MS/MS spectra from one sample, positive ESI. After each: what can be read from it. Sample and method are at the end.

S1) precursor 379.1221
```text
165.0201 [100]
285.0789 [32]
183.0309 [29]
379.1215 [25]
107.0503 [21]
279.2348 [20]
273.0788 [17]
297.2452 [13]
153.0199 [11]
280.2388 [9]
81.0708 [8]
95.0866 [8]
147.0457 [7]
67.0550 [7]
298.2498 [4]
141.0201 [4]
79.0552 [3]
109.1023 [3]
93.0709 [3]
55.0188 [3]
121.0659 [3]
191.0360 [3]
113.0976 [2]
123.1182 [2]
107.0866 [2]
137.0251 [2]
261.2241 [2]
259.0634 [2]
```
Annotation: Tentative composition C22H19O6+. A better scan would help confirm this. Much of the strong signal is not assigned to this ion. Elutes at 351 s.

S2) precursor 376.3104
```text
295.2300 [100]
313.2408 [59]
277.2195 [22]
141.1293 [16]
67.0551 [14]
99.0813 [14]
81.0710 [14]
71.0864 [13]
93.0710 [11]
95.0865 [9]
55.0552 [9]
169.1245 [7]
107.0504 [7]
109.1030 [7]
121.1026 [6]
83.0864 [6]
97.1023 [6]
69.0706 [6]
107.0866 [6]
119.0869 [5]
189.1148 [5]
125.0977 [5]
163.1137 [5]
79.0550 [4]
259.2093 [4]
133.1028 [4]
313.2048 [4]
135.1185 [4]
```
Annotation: Ion C20H42NO5+, likely [M+NH4]+ of C20H38O5; structure open. Much of the strong signal is not assigned to this ion. Elutes at 364 s.

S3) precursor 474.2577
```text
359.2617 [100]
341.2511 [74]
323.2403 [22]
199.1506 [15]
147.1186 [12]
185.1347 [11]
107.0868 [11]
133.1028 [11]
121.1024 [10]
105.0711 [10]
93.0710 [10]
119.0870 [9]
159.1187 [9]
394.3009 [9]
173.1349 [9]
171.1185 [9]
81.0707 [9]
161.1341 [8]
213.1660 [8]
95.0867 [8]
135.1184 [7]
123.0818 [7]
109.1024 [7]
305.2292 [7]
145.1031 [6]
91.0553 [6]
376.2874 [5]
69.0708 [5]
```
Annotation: Tentative composition C23H40NO7S+. Elutes at 361 s.
Peaks: 376.2874 = C23H38NO3+ (H2O4S lost) | 359.2617 = C20H39O3S+ | 341.2511 = C20H37O2S+ | 305.2292 = C20H33S+ | 199.1506 = C12H23S+ | 185.1347 = C11H21S+ | 173.1349 = C10H21S+ | 171.1185 = C13H15+ | 161.1341 = C12H17+ | 159.1187 = C9H19S+ | 145.1031 = C8H17S+ | 135.1184 = C10H15+ | 133.1028 = C10H13+ | 123.0818 = C8H11O+ | 121.1024 = C9H13+ | 119.0870 = C9H11+ | 109.1024 = C8H13+ | 107.0868 = C8H11+ | 105.0711 = C8H9+ | 95.0867 = C7H11+ | 93.0710 = C7H9+ | 91.0553 = C7H7+ | 81.0707 = C6H9+ | 69.0708 = C5H9+
Chance of each structure for C23H36O7S [M+NH4]+: CC(CC(=O)O)C1CCC2C3C(O)C=C4CC(OS(=O)(=O)O)CCC4(C)C3CCC12C 9% | CC(CC(=O)O)C1CCC2C3C(OS(=O)(=O)O)CC4CC(=O)CCC4(C)C3CCC12C (in silico) 5% | CC(CC(=O)O)C1CCC2C3CCC4CC(=O)CCC4(C)C3CC(OS(=O)(=O)O)C12C (in silico) 4% | other 82%

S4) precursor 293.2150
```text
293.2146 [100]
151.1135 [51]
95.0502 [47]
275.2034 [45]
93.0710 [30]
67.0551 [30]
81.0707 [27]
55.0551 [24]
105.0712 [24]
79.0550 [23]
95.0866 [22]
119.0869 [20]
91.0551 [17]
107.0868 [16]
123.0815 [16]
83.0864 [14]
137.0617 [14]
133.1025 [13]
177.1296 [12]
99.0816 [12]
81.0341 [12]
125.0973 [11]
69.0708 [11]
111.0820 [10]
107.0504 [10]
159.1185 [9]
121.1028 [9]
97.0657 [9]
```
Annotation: Neutral losses: H2O to 275.2034. By mass alone: 125.0973 C8H13O+, 121.1028 C9H13+, 111.0820 C7H11O+, 107.0868 C8H11+, 99.0816 C6H11O+, 95.0866 C7H11+, 93.0710 C7H9+, 91.0551 C7H7+, 83.0864 C6H11+, 81.0707 C6H9+, 79.0550 C6H7+, 69.0708 C5H9+, 67.0551 C5H7+, 55.0551 C4H7+. Elutes at 356 s.

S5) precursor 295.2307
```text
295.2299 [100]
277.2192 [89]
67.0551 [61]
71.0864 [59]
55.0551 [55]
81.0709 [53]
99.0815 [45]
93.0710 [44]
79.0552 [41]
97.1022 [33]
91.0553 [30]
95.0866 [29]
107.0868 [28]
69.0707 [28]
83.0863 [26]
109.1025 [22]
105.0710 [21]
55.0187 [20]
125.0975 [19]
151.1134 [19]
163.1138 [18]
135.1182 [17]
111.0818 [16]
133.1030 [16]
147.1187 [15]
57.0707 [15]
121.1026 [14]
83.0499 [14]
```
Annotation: Neutral losses: H2O to 277.2192. By mass alone: 135.1182 C10H15+, 125.0975 C8H13O+, 121.1026 C9H13+, 111.0818 C7H11O+, 109.1025 C8H13+, 107.0868 C8H11+, 97.1022 C7H13+, 95.0866 C7H11+, 93.0710 C7H9+, 83.0863 C6H11+, 81.0709 C6H9+, 79.0552 C6H7+, 71.0864 C5H11+, 69.0707 C5H9+, 67.0551 C5H7+, 57.0707 C4H9+, 55.0551 C4H7+, 55.0187 C3H3O+. Elutes at 368 s.

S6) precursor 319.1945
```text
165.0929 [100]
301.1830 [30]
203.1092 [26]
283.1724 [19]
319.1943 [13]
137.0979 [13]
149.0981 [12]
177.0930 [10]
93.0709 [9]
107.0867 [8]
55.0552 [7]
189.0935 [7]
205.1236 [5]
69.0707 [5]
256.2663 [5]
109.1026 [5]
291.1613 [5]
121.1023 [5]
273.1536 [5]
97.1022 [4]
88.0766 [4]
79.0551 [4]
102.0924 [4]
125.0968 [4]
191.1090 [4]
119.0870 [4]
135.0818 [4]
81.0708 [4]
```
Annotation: Composition C19H27O4+; not identified further. A better scan would help confirm this. Much of the strong signal is not assigned to this ion. Elutes at 370 s.

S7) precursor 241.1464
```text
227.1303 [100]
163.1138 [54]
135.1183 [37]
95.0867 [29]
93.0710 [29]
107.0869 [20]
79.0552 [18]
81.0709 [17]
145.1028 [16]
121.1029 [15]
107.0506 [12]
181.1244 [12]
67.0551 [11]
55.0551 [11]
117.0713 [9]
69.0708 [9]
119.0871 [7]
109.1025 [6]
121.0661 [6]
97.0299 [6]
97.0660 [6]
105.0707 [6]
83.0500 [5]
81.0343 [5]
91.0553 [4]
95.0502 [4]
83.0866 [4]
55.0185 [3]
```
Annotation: Ion C13H21O4+, likely [M+H]+ of C13H20O4; structure open. A better scan would help confirm this. Elutes at 364 s.
Peaks: 145.1028 = C11H13+ (C2H8O4 lost) | 135.1183 = C10H15+ | 121.0661 = C8H9O+ | 119.0871 = C9H11+ | 117.0713 = C9H9+ | 109.1025 = C8H13+ | 107.0869 = C8H11+ | 107.0506 = C7H7O+ | 105.0707 = C8H9+ | 97.0660 = C6H9O+ | 97.0299 = C5H5O2+ | 95.0867 = C7H11+ | 95.0502 = C6H7O+ | 93.0710 = C7H9+ | 91.0553 = C7H7+ | 83.0866 = C6H11+ | 83.0500 = C5H7O+ | 81.0709 = C6H9+ | 81.0343 = C5H5O+ | 79.0552 = C6H7+ | 69.0708 = C5H9+ | 67.0551 = C5H7+ | 55.0551 = C4H7+

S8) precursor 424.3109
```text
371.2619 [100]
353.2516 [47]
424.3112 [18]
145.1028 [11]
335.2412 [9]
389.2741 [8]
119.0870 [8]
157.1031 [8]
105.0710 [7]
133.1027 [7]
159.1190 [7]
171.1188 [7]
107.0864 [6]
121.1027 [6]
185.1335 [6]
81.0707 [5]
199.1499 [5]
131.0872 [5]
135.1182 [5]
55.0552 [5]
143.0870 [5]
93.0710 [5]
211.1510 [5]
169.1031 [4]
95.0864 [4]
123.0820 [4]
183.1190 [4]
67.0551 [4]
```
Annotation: Tentatively 3-Dehydrocholic acid, CC(CCC(=O)O)C1CCC2C3C(O)CC4CC(=O)CCC4(C)C3CC(O)C12C (C24H38O5, [M+NH4]+). Class: Steroids and steroid derivatives. A better scan would help confirm this. Elutes at 368 s.
Peaks: 371.2619 = C24H35O3+ (2 H2O + NH3 lost) | 199.1499 = C15H19+ | 185.1335 = C14H17+ | 145.1028 = C11H13+ | 143.0870 = C11H11+ | 135.1182 = C10H15+ | 133.1027 = C10H13+ | 131.0872 = C10H11+ | 123.0820 = C8H11O+ | 121.1027 = C9H13+ | 119.0870 = C9H11+ | 107.0864 = C8H11+ | 105.0710 = C8H9+ | 95.0864 = C7H11+ | 93.0710 = C7H9+ | 81.0707 = C6H9+ | 55.0552 = C4H7+
Chance of each structure for C24H38O5 [M+NH4]+: 3-Dehydrocholic acid, CC(CCC(=O)O)C1CCC2C3C(O)CC4CC(=O)CCC4(C)C3CC(O)C12C 51% | 6beta,12alpha-Dihydroxy-3-oxo-5beta-cholan-24-oic Acid, CC(CCC(=O)O)C1CCC2C3CC(O)C4CC(=O)CCC4(C)C3CC(O)C12C 5% | CC(CCC(=O)O)C1CCC2C3CCC4CC(O)CC(=O)C4(C)C3CC(O)C12C 5% | other 39%

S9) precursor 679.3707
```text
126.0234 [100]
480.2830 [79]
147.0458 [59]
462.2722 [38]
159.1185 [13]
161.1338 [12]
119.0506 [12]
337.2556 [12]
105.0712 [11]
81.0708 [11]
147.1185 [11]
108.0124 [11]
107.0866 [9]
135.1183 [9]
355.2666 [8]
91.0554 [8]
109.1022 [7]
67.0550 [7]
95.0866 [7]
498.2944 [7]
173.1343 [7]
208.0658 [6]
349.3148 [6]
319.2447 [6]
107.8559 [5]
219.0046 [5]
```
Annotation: Ion C35H55N2O9S+, likely [M+NH4]+ of C35H51NO9S; structure open. Class: Steroids and steroid derivatives. Elutes at 369 s.
Peaks: 462.2722 = C22H40NO9+ | 161.1338 = C12H17+ | 159.1185 = C12H15+ | 147.1185 = C11H15+ | 135.1183 = C10H15+ | 126.0234 = C2H8NO3S+ | 119.0506 = C8H7O+ | 109.1022 = C8H13+ | 108.0124 = C2H6NO2S+ | 107.0866 = C8H11+ | 105.0712 = C8H9+ | 95.0866 = C7H11+ | 91.0554 = C7H7+ | 81.0708 = C6H9+ | 67.0550 = C5H7+
Chance of each structure for C35H51NO9S [M+NH4]+: CC(CCC(=O)NCCS(=O)(=O)O)C1CCC2C3C(O)C(O)C4CC(OC(=O)C=Cc5ccc(O)cc5)CCC4(C)C3CCC12C (in silico) 11% | other 89%

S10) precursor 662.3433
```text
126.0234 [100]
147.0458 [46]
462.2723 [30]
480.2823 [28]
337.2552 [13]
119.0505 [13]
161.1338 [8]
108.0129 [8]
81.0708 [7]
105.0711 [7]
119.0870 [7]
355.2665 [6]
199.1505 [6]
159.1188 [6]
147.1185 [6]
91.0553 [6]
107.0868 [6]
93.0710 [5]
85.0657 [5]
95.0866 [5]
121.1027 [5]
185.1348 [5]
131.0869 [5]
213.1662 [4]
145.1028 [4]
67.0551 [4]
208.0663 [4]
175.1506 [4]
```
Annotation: Ion C35H52NO9S+, likely [M+H]+ of C35H51NO9S; structure open. Class: Steroids and steroid derivatives. Elutes at 369 s.
Peaks: 480.2823 = C26H42NO5S+ | 462.2723 = C22H40NO9+ | 213.1662 = C13H25S+ | 199.1505 = C12H23S+ | 185.1348 = C11H21S+ | 161.1338 = C12H17+ | 159.1188 = C9H19S+ | 145.1028 = C11H13+ | 131.0869 = C10H11+ | 126.0234 = C2H8NO3S+ | 121.1027 = C9H13+ | 119.0870 = C9H11+ | 119.0505 = C8H7O+ | 108.0129 = C2H6NO2S+ | 107.0868 = C8H11+ | 105.0711 = C8H9+ | 95.0866 = C7H11+ | 93.0710 = C7H9+ | 91.0553 = C7H7+ | 85.0657 = C5H9O+ | 81.0708 = C6H9+

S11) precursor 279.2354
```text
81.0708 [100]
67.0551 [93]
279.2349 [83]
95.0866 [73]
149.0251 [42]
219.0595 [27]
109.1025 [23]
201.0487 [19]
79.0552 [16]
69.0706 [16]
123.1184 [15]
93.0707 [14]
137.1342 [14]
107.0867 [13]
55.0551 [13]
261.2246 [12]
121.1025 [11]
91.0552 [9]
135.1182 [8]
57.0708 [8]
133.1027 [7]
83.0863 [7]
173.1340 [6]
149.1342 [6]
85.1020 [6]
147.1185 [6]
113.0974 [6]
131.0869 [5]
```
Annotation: Tentative composition C18H31O2+. A better scan would help confirm this. Elutes at 352 s.
Peaks: 279.2349 = precursor | 135.1182 = C10H15+ | 133.1027 = C10H13+ | 131.0869 = C10H11+ | 123.1184 = C9H15+ | 121.1025 = C9H13+ | 113.0974 = C7H13O+ | 109.1025 = C8H13+ | 107.0867 = C8H11+ | 95.0866 = C7H11+ | 93.0707 = C7H9+ | 91.0552 = C7H7+ | 85.1020 = C6H13+ | 83.0863 = C6H11+ | 81.0708 = C6H9+ | 79.0552 = C6H7+ | 69.0706 = C5H9+ | 67.0551 = C5H7+ | 57.0708 = C4H9+ | 55.0551 = C4H7+

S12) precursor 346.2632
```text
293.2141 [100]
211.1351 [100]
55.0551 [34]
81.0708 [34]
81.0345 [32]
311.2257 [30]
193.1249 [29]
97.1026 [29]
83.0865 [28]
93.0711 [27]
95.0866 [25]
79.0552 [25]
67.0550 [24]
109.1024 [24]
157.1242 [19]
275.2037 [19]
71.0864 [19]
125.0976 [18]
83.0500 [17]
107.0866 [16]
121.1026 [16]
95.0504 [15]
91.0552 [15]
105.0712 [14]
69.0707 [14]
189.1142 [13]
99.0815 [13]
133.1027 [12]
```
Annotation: Ion C18H36NO5+, likely [M+NH4]+ of C18H32O5; structure open. A better scan would help confirm this. Elutes at 356 s.
Peaks: 293.2141 = C18H29O3+ (2 H2O + NH3 lost) | 133.1027 = C10H13+ | 125.0976 = C8H13O+ | 121.1026 = C9H13+ | 109.1024 = C8H13+ | 107.0866 = C8H11+ | 105.0712 = C8H9+ | 99.0815 = C6H11O+ | 97.1026 = C7H13+ | 95.0866 = C7H11+ | 95.0504 = C6H7O+ | 93.0711 = C7H9+ | 91.0552 = C7H7+ | 83.0865 = C6H11+ | 83.0500 = C5H7O+ | 81.0708 = C6H9+ | 81.0345 = C5H5O+ | 79.0552 = C6H7+ | 71.0864 = C5H11+ | 69.0707 = C5H9+ | 67.0550 = C5H7+ | 55.0551 = C4H7+

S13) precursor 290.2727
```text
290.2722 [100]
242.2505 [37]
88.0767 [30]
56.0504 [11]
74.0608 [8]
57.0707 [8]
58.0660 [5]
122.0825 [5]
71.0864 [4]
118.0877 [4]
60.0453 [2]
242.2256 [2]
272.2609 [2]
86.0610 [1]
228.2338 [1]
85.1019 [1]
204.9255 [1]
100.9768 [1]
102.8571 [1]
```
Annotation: Ion C16H36NO3+, likely [M+H]+ of C16H35NO3; structure open. Class: Organonitrogen compounds. A better scan would help confirm this. Elutes at 368 s.
Peaks: 290.2722 = precursor | 272.2609 = C16H34NO2+ (H2O lost) | 122.0825 = C4H12NO3+ | 118.0877 = C5H12NO2+ | 88.0767 = C4H10NO+ | 74.0608 = C3H8NO+ | 71.0864 = C5H11+ | 60.0453 = C2H6NO+ | 58.0660 = C3H8N+ | 57.0707 = C4H9+ | 56.0504 = C3H6N+
Chance of each structure for C16H35NO3 [M+H]+: N,N-bis(2-hydroxyethyl)dodecan-1-amine oxide, CCCCCCCCCCCC[N+]([O-])(CCO)CCO 40% | other 60%

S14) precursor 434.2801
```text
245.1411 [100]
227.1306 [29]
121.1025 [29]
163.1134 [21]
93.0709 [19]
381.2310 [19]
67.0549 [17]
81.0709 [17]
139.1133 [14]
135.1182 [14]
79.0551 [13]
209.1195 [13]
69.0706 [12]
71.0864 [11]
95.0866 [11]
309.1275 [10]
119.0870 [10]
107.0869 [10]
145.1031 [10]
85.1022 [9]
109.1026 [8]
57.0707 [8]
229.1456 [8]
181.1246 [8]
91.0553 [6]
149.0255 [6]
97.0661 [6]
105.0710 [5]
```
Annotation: Composition C21H40NO8+; not identified further. Elutes at 353 s.
Peaks: 381.2310 = C21H33O6+ (2 H2O + NH3 lost) | 163.1134 = C11H15O+ | 139.1133 = C9H15O+ | 135.1182 = C10H15+ | 121.1025 = C9H13+ | 119.0870 = C9H11+ | 109.1026 = C8H13+ | 107.0869 = C8H11+ | 105.0710 = C8H9+ | 97.0661 = C6H9O+ | 95.0866 = C7H11+ | 93.0709 = C7H9+ | 91.0553 = C7H7+ | 85.1022 = C6H13+ | 81.0709 = C6H9+ | 79.0551 = C6H7+ | 71.0864 = C5H11+ | 69.0706 = C5H9+ | 67.0549 = C5H7+ | 57.0707 = C4H9+

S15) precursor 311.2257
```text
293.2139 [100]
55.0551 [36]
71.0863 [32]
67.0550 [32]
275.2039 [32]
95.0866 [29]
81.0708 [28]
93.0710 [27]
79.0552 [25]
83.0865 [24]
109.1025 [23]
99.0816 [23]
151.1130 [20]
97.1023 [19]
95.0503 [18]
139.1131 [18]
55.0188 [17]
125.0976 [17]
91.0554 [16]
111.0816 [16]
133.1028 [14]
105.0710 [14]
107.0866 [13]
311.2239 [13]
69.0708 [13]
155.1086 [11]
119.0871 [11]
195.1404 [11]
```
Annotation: Composition C18H31O4+; not identified further. A better scan would help confirm this. Elutes at 358 s.
Peaks: 311.2239 = precursor | 293.2139 = C18H29O3+ (H2O lost) | 151.1130 = C10H15O+ | 139.1131 = C9H15O+ | 133.1028 = C10H13+ | 125.0976 = C8H13O+ | 119.0871 = C9H11+ | 111.0816 = C7H11O+ | 109.1025 = C8H13+ | 107.0866 = C8H11+ | 105.0710 = C8H9+ | 99.0816 = C6H11O+ | 97.1023 = C7H13+ | 95.0866 = C7H11+ | 95.0503 = C6H7O+ | 93.0710 = C7H9+ | 91.0554 = C7H7+ | 83.0865 = C6H11+ | 81.0708 = C6H9+ | 79.0552 = C6H7+ | 71.0863 = C5H11+ | 69.0708 = C5H9+ | 67.0550 = C5H7+ | 55.0551 = C4H7+ | 55.0188 = C3H3O+

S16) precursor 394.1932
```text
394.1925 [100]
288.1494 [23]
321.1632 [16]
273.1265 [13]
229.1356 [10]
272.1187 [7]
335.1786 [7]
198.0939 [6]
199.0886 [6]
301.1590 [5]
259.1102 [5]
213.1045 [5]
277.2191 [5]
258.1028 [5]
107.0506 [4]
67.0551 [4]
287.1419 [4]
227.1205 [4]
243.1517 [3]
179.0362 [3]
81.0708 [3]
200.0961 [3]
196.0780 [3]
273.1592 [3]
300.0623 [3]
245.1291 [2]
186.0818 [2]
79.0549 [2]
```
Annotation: Likely metal adduct ion. Elutes at 366 s.

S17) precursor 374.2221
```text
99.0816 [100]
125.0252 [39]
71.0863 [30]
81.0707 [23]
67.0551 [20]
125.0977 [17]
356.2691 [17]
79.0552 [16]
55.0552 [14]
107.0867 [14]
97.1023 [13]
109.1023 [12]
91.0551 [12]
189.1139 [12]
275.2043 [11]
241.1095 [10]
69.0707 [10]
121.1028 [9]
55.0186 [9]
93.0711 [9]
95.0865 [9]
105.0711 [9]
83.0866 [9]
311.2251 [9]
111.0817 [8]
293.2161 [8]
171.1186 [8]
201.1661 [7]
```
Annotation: Tentative composition C18H32NO7+. A better scan would help confirm this. Elutes at 362 s.
Peaks: 189.1139 = C9H17O4+ | 171.1186 = C13H15+ | 125.0977 = C8H13O+ | 121.1028 = C9H13+ | 111.0817 = C7H11O+ | 109.1023 = C8H13+ | 107.0867 = C8H11+ | 105.0711 = C8H9+ | 99.0816 = C6H11O+ | 97.1023 = C7H13+ | 95.0865 = C7H11+ | 93.0711 = C7H9+ | 91.0551 = C7H7+ | 83.0866 = C6H11+ | 81.0707 = C6H9+ | 79.0552 = C6H7+ | 71.0863 = C5H11+ | 69.0707 = C5H9+ | 67.0551 = C5H7+ | 55.0552 = C4H7+ | 55.0186 = C3H3O+

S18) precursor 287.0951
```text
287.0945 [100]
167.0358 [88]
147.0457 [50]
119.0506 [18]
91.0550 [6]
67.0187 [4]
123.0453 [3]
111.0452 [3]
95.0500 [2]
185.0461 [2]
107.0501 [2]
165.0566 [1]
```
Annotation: Tentative composition C16H15O5+. Possibly formed in the source. Elutes at 364 s.

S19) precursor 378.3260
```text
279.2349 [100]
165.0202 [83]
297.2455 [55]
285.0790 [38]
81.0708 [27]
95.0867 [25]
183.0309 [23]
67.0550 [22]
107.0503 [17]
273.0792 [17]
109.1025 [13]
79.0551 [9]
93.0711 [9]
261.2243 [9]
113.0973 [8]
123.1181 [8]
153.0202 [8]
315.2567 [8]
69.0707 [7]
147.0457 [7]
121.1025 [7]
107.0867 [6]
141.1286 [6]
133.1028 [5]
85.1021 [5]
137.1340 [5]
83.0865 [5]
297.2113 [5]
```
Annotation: By mass alone: 141.1286 C9H17O+, 137.1340 C10H17+, 123.1181 C9H15+, 121.1025 C9H13+, 113.0973 C7H13O+, 109.1025 C8H13+, 107.0867 C8H11+, 95.0867 C7H11+, 93.0711 C7H9+, 85.1021 C6H13+, 83.0865 C6H11+, 81.0708 C6H9+, 79.0551 C6H7+, 69.0707 C5H9+, 67.0550 C5H7+. Elutes at 351 s.

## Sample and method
Source: Mus musculus
MS platform: Q Exactive
Data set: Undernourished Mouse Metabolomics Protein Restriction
